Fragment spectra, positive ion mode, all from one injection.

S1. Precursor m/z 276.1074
  84.0450 | 6 (C4H6NO+)
  96.0449 | 10 (C5H6NO+)
  98.0605 | 7 (C5H8NO+)
  126.0551 | 18 (C6H8NO2+)
  138.0550 | 100 (C7H8NO2+)
  144.0656 | 21 (C6H10NO3+)
  168.0655 | 15 (C8H10NO3+)
  186.0761 | 11 (C8H12NO4+ loss of C3H6O3)
Identity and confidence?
[M+H-H2O]+ of C11H19NO8, probably N-Acetylmuramic Acid, CC(=O)NC1C(O)OC(CO)C(O)C1OC(C)C(=O)O. Likely class: Organooxygen compounds. Estimated probability 0.77. Retention time: 37 s.
Structure candidates, most likely first: N-Acetylmuramic Acid, CC(=O)NC1C(O)OC(CO)C(O)C1OC(C)C(=O)O as [M+H-H2O]+, p=77%; CC(O)=NC1C2OCC(O2)C(O)C1OC(C)C(=O)O as [M+H]+, p=13%; other, p=10%

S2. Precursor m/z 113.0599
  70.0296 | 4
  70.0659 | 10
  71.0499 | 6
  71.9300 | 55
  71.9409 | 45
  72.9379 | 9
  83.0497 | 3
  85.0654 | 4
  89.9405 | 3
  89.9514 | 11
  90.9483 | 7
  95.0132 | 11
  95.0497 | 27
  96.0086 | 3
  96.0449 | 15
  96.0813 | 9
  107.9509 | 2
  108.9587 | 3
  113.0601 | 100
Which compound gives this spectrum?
Neutral losses: H2O to 95.0497, C2H2O to 71.0499. Fragments with one fitting formula: 95.0497 C6H7O+, 85.0654 C5H9O+, 71.0499 C4H7O+. No formula scored well. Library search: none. Retention time: 44 s.

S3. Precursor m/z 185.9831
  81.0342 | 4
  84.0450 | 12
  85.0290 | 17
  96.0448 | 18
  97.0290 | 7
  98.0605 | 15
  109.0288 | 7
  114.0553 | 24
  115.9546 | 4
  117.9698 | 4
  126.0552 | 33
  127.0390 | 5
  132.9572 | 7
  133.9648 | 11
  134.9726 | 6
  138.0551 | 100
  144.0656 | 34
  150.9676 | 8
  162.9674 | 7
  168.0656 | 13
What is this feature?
Reads as inorganic or metal-containing ion. A better scan would help confirm this. Estimated probability 0.78. Retention time: 50 s.

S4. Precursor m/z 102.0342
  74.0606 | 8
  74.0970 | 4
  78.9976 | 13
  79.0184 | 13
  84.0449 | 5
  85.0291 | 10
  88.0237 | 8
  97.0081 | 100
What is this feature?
No formula scored well. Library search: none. Retention time: 55 s.

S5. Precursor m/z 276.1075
  84.0450 | 6 (C4H6NO+)
  96.0449 | 11 (C5H6NO+)
  98.0605 | 8 (C5H8NO+)
  126.0551 | 18 (C6H8NO2+)
  138.0550 | 100 (C7H8NO2+)
  144.0656 | 21 (C6H10NO3+)
  168.0656 | 15 (C8H10NO3+)
  186.0762 | 10 (C8H12NO4+ loss of C3H6O3)
What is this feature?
[M+H-H2O]+ of C11H19NO8, probably N-Acetylmuramic Acid, CC(=O)NC1C(O)OC(CO)C(O)C1OC(C)C(=O)O. Likely class: Organooxygen compounds. Estimated probability 0.77. Retention time: 61 s.
Structure candidates, most likely first: N-Acetylmuramic Acid, CC(=O)NC1C(O)OC(CO)C(O)C1OC(C)C(=O)O as [M+H-H2O]+, p=77%; CC(O)=NC1C2OCC(O2)C(O)C1OC(C)C(=O)O as [M+H]+, p=13%; other, p=10%

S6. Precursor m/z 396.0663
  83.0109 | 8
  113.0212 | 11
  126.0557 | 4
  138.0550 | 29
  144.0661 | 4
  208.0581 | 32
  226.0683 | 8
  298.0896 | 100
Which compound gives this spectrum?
Composition C11H20NNaO11P+; not identified further. Retention time: 65 s.

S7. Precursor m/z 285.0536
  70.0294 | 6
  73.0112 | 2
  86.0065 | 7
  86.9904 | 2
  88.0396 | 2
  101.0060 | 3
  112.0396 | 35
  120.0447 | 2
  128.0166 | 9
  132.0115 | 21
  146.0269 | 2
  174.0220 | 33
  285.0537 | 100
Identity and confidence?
Fragments with one fitting formula: 120.0447 C7H6NO+, 112.0396 C5H6NO2+, 70.0294 C3H4NO+. No formula scored well. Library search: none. Retention time: 76 s.

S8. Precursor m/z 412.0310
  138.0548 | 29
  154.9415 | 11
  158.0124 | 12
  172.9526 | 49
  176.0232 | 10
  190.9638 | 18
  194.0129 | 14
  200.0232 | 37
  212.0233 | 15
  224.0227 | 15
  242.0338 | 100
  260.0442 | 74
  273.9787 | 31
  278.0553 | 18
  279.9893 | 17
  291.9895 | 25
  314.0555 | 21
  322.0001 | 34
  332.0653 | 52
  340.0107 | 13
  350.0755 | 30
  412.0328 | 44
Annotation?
Neutral losses: HPO3 to 332.0653, H3PO4 to 314.0555, C5H8O4 to 279.9893. Tentative formulas, best first: C13H16KN3O8P+ (86% of fragment height). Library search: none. Retention time: 77 s.

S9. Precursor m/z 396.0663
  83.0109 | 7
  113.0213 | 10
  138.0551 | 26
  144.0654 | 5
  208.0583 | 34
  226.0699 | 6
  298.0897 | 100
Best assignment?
Composition C11H20NNaO11P+; not identified further. Retention time: 90 s.

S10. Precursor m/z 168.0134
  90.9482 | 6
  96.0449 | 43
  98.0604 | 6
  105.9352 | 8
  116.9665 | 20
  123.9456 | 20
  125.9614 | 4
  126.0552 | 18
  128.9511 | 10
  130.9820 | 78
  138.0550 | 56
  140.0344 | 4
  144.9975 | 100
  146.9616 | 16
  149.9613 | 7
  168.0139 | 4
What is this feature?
Fragments with one fitting formula: 96.0449 C5H6NO+. No formula scored well. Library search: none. Retention time: 91 s.

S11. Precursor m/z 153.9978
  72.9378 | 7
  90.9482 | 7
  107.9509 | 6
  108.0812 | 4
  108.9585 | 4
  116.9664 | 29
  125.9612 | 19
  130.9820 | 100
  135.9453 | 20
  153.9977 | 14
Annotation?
Reads as inorganic or metal-containing ion. A better scan would help confirm this. Estimated probability 0.78. Retention time: 97 s.

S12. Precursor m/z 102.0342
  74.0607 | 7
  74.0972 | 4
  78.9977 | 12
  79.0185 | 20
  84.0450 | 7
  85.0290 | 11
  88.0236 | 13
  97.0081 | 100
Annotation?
No formula scored well. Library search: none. Retention time: 115 s.

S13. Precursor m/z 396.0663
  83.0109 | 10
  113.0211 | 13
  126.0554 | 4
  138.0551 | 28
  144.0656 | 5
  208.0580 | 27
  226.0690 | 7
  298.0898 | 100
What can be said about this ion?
Composition C11H20NNaO11P+; not identified further. Retention time: 137 s.

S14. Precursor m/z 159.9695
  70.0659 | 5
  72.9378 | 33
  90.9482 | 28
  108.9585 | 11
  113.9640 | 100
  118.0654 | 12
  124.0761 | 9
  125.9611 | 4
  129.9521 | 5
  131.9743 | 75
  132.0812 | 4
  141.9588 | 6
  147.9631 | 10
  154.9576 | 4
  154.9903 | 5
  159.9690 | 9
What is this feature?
Reads as inorganic or metal-containing ion. Estimated probability 0.80. Retention time: 139 s.

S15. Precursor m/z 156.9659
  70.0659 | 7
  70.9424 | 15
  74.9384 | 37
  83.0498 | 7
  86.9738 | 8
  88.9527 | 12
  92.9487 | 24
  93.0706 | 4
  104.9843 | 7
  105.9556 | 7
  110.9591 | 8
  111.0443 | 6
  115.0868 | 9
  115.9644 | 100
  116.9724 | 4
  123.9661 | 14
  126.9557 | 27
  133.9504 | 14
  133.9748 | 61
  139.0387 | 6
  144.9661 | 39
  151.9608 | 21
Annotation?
Reads as inorganic or metal-containing ion. Estimated probability 0.80. Retention time: 165 s.

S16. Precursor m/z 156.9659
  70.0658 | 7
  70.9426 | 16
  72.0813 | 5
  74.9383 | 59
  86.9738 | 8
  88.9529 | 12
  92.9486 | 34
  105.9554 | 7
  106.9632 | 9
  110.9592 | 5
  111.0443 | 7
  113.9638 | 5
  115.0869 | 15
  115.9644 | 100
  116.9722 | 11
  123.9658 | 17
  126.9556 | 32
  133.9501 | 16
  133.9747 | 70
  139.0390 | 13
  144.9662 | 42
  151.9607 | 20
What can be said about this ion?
Reads as inorganic or metal-containing ion. Estimated probability 0.80. Retention time: 189 s.

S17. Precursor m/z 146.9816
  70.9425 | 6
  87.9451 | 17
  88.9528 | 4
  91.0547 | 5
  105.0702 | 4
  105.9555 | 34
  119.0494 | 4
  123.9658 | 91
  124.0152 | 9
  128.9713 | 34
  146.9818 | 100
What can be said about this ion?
Reads as inorganic or metal-containing ion. Estimated probability 0.80. Retention time: 191 s.

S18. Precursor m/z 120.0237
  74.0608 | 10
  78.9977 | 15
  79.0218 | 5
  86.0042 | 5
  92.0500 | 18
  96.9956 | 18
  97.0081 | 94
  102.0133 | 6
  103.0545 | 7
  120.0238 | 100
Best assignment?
No formula scored well. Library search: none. Retention time: 216 s.

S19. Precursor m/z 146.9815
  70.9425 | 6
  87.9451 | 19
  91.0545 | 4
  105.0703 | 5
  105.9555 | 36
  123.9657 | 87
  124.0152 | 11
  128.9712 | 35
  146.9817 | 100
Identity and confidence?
Reads as inorganic or metal-containing ion. Estimated probability 0.80. Retention time: 242 s.

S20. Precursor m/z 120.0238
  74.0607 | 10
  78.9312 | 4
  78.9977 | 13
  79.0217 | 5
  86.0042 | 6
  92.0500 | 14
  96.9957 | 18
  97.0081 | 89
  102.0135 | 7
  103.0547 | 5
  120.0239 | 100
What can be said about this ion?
No formula scored well. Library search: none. Retention time: 277 s.

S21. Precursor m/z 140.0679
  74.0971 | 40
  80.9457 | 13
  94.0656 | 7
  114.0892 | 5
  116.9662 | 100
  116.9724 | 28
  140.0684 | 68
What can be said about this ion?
No formula scored well. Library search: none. Retention time: 301 s.

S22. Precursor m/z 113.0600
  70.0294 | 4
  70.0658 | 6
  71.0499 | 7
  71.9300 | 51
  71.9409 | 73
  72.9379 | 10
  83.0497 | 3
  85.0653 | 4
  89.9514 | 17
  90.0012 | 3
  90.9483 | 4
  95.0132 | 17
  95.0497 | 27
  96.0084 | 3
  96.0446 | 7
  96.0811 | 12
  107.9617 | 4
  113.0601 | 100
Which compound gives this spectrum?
Best ion formula, uncertain: C6H9O2+. Retention time: 312 s.

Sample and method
Instrument: Q Exactive
Run type: blank
Title: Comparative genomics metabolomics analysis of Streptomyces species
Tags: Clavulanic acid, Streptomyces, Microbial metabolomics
